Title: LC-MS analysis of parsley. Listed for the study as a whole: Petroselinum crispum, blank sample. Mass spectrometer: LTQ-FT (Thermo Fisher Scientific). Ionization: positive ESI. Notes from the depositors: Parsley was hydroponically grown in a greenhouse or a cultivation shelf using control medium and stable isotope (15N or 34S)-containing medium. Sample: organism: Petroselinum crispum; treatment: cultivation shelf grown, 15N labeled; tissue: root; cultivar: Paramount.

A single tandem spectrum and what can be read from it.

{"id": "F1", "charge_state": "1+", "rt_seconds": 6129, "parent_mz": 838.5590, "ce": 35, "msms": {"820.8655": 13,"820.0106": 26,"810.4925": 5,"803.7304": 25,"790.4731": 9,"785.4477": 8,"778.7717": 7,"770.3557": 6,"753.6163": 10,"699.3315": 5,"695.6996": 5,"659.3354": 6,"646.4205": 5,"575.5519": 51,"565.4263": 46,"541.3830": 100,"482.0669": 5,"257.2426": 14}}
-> Best ion formula, uncertain: C46H81NO10P+.
